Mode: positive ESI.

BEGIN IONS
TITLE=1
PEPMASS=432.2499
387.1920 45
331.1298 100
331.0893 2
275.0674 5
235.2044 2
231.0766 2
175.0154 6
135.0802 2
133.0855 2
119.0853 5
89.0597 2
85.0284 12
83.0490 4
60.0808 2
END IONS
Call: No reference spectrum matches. Formula candidates: C21H39NO6P+ 0.81. If right, neutral C21H38NO6P, [M+H]+. Assuming C21H39NO6P+: fragments: 387.1920 C19H32O6P+, 331.1298 C15H24O6P+, 275.0674 C11H16O6P+, 175.0154 C6H8O4P+, 119.0853 C9H11+, 85.0284 C4H5O2+, 83.0490 C5H7O+. Mass differences fit C2H7N to 387.1920. Retention 3.7 min. CE 27.5.

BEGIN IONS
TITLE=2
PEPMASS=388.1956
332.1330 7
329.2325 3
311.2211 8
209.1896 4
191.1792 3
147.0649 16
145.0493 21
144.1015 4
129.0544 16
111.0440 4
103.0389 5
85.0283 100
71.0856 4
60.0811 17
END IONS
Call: Ion formula probably C18H30NO8+. Likely class: Fatty Acyls. Estimated probability 0.76. The spectrum may be mixed. Retention 3.7 min. CE 27.5.
Annotated peaks: 60.0811 C3H10N+; 71.0856 C5H11+; 85.0283 C4H5O2+; 103.0389 C4H7O3+; 129.0544 C6H9O3+; 144.1015 C7H14NO2+; 145.0493 C6H9O4+; 147.0649 C6H11O4+; 209.1896 C14H25O+ (C4H5NO7 lost); 332.1330 C14H22NO8+ (C4H8 lost)

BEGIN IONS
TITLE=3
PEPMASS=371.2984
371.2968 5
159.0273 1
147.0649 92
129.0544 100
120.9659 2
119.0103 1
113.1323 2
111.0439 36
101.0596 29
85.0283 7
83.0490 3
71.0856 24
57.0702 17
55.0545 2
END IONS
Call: Tentatively the lipid CAR 14:1 (C21H40NO4, [M]+). What was isolated is the M+1 isotope of that ion. Estimated probability 0.57. The spectrum may be mixed. Retention 3.8 min. CE 27.5.

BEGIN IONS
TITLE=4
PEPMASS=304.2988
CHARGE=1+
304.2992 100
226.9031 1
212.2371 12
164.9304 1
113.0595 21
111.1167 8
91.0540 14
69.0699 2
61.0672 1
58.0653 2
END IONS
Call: Ion formula C21H38N+; adduct and structure open. Estimated probability 1.00. Retention 3.9 min. CE 27.5.
Annotated peaks: 58.0653 C3H8N+; 69.0699 C5H9+; 91.0540 C7H7+; 111.1167 C8H15+ (C13H23N lost); 212.2371 C14H30N+ (C7H8 lost); 304.2992 C21H38N+ (precursor)

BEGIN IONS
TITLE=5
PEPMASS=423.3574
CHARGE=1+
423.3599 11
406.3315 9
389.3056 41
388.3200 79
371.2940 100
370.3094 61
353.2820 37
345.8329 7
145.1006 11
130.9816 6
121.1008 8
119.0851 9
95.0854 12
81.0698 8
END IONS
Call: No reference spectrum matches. Formula candidates: C25H47N2O3+ 0.84. If right, neutral C25H46N2O3, [M+H]+. Assuming C25H47N2O3+: peaks explained: 406.3315 C25H44NO3+, 388.3200 C25H42NO2+, 370.3094 C25H40NO+, 145.1006 C11H13+, 121.1008 C9H13+, 119.0851 C9H11+, 95.0854 C7H11+, 81.0698 C6H9+. Mass differences fit H2O + NH3 to 388.3200. Retention 4.0 min. CE 27.5.

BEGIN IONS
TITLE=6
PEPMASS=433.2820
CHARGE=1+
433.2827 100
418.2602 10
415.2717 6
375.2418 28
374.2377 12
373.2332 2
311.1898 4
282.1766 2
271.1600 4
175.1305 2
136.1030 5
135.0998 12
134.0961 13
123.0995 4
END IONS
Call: Ion formula probably C28H37N2O2+. This ion alone may not settle the call. Estimated probability 0.66. Retention 4.1 min. CE 27.5.
Annotated peaks: 134.0961 C9H12N+; 375.2418 C25H31N2O+ (C3H6O lost); 418.2602 C27H34N2O2+•; 433.2827 C28H37N2O2+ (precursor)

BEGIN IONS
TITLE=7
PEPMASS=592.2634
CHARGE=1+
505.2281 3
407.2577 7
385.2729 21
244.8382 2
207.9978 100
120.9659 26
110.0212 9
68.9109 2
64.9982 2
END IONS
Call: Probably LPS 22:6, C28H44NO9P, as [M+Na]+. Estimated probability 0.77. Retention 4.3 min. CE 27.5.
Annotated peaks: 110.0212 C3H5NNaO2+; 207.9978 C3H8NNaO6P+; 385.2729 C25H37O3+; 407.2577 C27H35O3+ (CH9NNaO6P lost)

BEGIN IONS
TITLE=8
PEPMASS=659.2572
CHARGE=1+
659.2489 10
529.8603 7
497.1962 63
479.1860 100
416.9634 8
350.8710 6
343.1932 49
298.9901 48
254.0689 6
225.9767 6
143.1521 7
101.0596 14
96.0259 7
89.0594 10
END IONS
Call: Ion formula C29H49KO12P+; adduct and structure open. This ion alone may not settle the call. Retention 4.4 min. CE 27.5.

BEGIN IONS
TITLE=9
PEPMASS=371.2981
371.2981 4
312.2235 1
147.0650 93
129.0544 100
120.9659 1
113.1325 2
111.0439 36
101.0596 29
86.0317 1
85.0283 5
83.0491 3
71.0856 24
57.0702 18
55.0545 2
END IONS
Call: Tentatively the lipid CAR 14:1 (C21H40NO4, [M]+). What was isolated is the M+1 isotope of that ion. Estimated probability 0.57. The spectrum may be mixed. Retention 4.4 min. CE 27.5.

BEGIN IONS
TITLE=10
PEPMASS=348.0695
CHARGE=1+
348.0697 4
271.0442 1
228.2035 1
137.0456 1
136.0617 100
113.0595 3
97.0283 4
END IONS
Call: [M+H]+ of C10H14N5O7P; probably adenosine 5'-monophosphate, Nc1ncnc2c1ncn2C1OC(COP(=O)(O)O)C(O)C1O or a near isomer. Likely class: Purine nucleotides. Estimated probability 0.85. Retention 4.4 min. CE 27.5.
Chance of each structure for C10H14N5O7P [M+H]+: adenosine 5'-monophosphate, Nc1ncnc2c1ncn2C1OC(COP(=O)(O)O)C(O)C1O, p=0.40; 3'-AMP, Nc1ncnc2c1ncn2C1OC(CO)C(OP(=O)(O)O)C1O, p=0.03; other, p=0.57
Annotated peaks: 136.0617 C5H6N5+; 348.0697 C10H15N5O7P+ (precursor)

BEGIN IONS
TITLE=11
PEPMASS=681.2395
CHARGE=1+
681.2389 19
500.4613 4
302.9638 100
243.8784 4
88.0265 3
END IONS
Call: Ion formula C29H48KNaO12P+; adduct and structure open. This ion alone may not settle the call. Retention 4.4 min. CE 27.5.

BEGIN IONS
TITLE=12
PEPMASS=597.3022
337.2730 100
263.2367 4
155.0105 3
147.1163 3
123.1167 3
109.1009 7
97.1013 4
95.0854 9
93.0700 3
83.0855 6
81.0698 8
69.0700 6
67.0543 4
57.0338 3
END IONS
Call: Tentatively the lipid LPI 18:2 (C27H49O12P, [M+H]+). Estimated probability 0.65. Retention 4.5 min. CE 27.5.
Annotated peaks: 67.0543 C5H7+; 69.0700 C5H9+; 81.0698 C6H9+; 83.0855 C6H11+; 95.0854 C7H11+; 97.1013 C7H13+; 109.1009 C8H13+; 263.2367 C18H31O+; 337.2730 C21H37O3+

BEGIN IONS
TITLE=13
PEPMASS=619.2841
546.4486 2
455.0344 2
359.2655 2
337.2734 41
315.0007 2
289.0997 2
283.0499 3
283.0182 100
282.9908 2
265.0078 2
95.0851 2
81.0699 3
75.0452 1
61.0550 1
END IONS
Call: Probably LPI 18:2, C27H49O12P, as [M+Na]+. This scan alone may not settle the call. Estimated probability 0.86. Retention 4.5 min. CE 27.5.
Annotated peaks: 283.0182 C6H13NaO9P+; 337.2734 C21H37O3+

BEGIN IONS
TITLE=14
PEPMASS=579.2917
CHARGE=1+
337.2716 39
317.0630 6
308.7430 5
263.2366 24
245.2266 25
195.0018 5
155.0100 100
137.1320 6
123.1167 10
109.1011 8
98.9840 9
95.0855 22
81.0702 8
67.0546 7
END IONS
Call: Ion formula probably C27H48O11P+. Likely class: Glycerophospholipids. Estimated probability 0.81. Retention 4.5 min. CE 27.5.
Annotated peaks: 67.0546 C5H7+; 81.0702 C6H9+; 95.0855 C7H11+; 98.9840 H4O4P+; 109.1011 C8H13+; 123.1167 C9H15+; 137.1320 C10H17+; 155.0100 C3H8O5P+; 245.2266 C18H29+; 263.2366 C18H31O+; 317.0630 C9H18O10P+

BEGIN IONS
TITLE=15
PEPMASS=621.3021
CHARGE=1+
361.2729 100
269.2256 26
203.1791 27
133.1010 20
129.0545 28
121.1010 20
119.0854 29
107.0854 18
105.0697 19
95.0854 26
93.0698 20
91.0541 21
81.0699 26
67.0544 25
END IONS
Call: Tentatively the lipid LPI 20:4 (C29H49O12P, [M+H]+). Estimated probability 0.63. Retention 4.6 min. CE 27.5.
Annotated peaks: 67.0544 C5H7+; 81.0699 C6H9+; 91.0541 C7H7+; 93.0698 C7H9+; 95.0854 C7H11+; 105.0697 C8H9+; 107.0854 C8H11+; 119.0854 C9H11+; 121.1010 C9H13+; 129.0545 C6H9O3+; 133.1010 C10H13+; 203.1791 C15H23+; 269.2256 C20H29+; 361.2729 C23H37O3+

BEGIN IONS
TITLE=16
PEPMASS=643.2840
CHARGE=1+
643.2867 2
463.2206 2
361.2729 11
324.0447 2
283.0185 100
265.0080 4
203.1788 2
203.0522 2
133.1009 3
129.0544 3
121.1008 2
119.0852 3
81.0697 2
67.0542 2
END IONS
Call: Probably LPI 20:4, C29H49O12P, as [M+Na]+. Estimated probability 0.89. Retention 4.6 min. CE 27.5.
Annotated peaks: 265.0080 C6H11NaO8P+; 283.0185 C6H13NaO9P+; 361.2729 C23H37O3+; 643.2867 C29H49NaO12P+ (precursor)

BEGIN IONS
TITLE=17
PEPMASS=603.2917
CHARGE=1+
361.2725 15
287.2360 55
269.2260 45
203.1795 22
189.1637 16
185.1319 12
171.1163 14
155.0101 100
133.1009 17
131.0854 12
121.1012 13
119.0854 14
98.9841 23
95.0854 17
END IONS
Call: Ion formula probably C29H48O11P+. Estimated probability 0.69. Retention 4.6 min. CE 27.5.
Annotated peaks: 95.0854 C7H11+; 98.9841 H4O4P+; 119.0854 C9H11+; 121.1012 C9H13+; 131.0854 C10H11+; 133.1009 C10H13+; 155.0101 C3H8O5P+; 171.1163 C13H15+; 185.1319 C14H17+; 189.1637 C14H21+; 203.1795 C15H23+; 269.2260 C20H29+; 287.2360 C20H31O+; 361.2725 C23H37O3+

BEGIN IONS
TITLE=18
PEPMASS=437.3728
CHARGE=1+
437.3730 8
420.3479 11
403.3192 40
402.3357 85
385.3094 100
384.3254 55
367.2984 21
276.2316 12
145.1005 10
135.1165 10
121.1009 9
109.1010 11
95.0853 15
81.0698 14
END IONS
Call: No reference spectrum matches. Formula candidates: C26H49N2O3+ 0.93. If right, neutral C26H48N2O3, [M+H]+. Assuming C26H49N2O3+: main product ions: 420.3479 C26H46NO3+, 402.3357 C26H44NO2+, 384.3254 C26H42NO+, 276.2316 C18H30NO+, 145.1005 C11H13+, 135.1165 C10H15+, 121.1009 C9H13+, 109.1010 C8H13+, 95.0853 C7H11+, 81.0698 C6H9+. Mass differences fit H2O + NH3 to 402.3357. Retention 4.6 min. CE 27.5.

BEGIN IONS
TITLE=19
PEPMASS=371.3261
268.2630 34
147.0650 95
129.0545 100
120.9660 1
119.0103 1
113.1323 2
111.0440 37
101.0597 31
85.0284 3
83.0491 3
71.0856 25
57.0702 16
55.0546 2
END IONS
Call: Ion formula probably C21H43N2O3+. This spectrum alone may not be enough to confirm it. Estimated probability 0.71. The spectrum may be mixed. Retention 4.9 min. CE 27.5.
Annotated peaks: 57.0702 C4H9+; 71.0856 C5H11+; 101.0597 C5H9O2+; 111.0440 C6H7O2+; 129.0545 C6H9O3+; 268.2630 C17H34NO+ (C4H9NO2 lost)

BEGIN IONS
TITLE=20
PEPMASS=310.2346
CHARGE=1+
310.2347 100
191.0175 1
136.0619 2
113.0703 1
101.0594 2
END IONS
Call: Ion formula C16H33NNaO3+; adduct and structure open. This ion alone may not settle the call. Retention 4.9 min. CE 27.5.

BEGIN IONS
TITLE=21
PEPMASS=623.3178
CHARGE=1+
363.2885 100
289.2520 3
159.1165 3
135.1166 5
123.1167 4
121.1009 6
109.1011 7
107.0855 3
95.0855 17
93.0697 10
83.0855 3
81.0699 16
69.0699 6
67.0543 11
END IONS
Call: Probably LPI 20:3, C29H51O12P, as [M+H]+. Estimated probability 0.71. Retention 5.0 min. CE 27.5.
Annotated peaks: 67.0543 C5H7+; 69.0699 C5H9+; 81.0699 C6H9+; 93.0697 C7H9+; 95.0855 C7H11+; 109.1011 C8H13+; 121.1009 C9H13+; 123.1167 C9H15+; 135.1166 C10H15+; 363.2885 C23H39O3+

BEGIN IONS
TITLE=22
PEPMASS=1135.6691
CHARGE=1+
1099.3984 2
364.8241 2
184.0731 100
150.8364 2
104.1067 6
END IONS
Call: Probably LPC 22:6, C30H50NO7P, as [2M+H]+. This ion alone may not settle the call. Estimated probability 0.78. Retention 5.0 min. CE 27.5.
Annotated peaks: 104.1067 C5H14NO+

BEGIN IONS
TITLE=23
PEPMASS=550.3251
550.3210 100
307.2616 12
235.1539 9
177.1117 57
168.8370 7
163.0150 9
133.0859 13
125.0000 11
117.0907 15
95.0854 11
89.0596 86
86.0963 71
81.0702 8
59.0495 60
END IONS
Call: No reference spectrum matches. Formula candidates: C28H50NNaO6P+ 0.11. Low-mass fragments fit 133.0859 C6H13O3+, 117.0907 C6H13O2+, 95.0854 C7H11+, 89.0596 C4H9O2+, 86.0963 C5H12N+, 81.0702 C6H9+, 59.0495 C3H7O+. Retention 5.0 min. CE 27.5.

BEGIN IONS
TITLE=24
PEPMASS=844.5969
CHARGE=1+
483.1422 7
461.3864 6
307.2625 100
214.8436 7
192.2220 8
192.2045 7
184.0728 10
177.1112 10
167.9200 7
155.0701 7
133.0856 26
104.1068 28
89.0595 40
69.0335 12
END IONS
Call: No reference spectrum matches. No formula scored well. Low-mass fragments fit 155.0701 C8H11O3+, 133.0856 C6H13O3+, 104.1068 C5H14NO+, 89.0595 C4H9O2+, 69.0335 C4H5O+. Retention 5.0 min. CE 27.5.

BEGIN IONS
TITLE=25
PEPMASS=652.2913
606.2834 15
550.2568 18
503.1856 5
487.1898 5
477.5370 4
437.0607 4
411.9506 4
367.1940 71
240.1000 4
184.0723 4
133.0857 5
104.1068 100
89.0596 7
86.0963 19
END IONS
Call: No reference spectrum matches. No formula scored well. Low-mass fragments fit 133.0857 C6H13O3+, 104.1068 C5H14NO+, 89.0596 C4H9O2+, 86.0963 C5H12N+. Retention 5.0 min. CE 27.5.

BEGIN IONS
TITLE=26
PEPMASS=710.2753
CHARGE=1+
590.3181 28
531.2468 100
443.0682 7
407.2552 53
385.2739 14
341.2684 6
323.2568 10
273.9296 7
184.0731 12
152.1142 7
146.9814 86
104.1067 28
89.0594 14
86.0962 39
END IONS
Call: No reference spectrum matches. No formula scored well. Low-mass fragments fit 104.1067 C5H14NO+, 89.0594 C4H9O2+, 86.0962 C5H12N+. Retention 5.0 min. CE 27.5.

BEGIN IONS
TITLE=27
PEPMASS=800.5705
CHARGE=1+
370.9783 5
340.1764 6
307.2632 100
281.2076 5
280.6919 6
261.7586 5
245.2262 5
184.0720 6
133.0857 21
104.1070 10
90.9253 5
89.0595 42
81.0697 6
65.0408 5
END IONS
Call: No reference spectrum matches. No formula scored well. Low-mass fragments fit 133.0857 C6H13O3+, 104.1070 C5H14NO+, 89.0595 C4H9O2+, 81.0697 C6H9+. Retention 5.1 min. CE 27.5.

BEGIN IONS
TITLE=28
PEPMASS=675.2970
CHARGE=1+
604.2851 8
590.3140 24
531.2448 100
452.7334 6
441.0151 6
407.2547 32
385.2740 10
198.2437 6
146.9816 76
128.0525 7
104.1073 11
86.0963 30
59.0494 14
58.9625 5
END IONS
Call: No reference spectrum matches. No formula scored well. Low-mass fragments fit 104.1073 C5H14NO+, 86.0963 C5H12N+, 59.0494 C3H7O+. Retention 5.1 min. CE 27.5.

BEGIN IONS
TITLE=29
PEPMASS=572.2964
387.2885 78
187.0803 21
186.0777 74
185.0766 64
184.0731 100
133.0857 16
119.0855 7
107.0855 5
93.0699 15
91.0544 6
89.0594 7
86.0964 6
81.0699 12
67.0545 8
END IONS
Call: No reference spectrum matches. No formula scored well. Low-mass fragments fit 133.0857 C6H13O3+, 119.0855 C9H11+, 107.0855 C8H11+, 93.0699 C7H9+, 91.0544 C7H7+, 89.0594 C4H9O2+, 86.0964 C5H12N+, 81.0699 C6H9+, 67.0545 C5H7+. Retention 5.1 min. CE 27.5.

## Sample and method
Instrument: Thermo Q Exactive Orbitrap
Sample: run type: pooled QC; method: positive mode; chromatography: Reversed phase; Imtakt Cadenza CD-C18 (150 x 2.1mm, 3um); sample source: Heart; genotype: CHCHD10 S55L Het; treatment: Control Diet
Project: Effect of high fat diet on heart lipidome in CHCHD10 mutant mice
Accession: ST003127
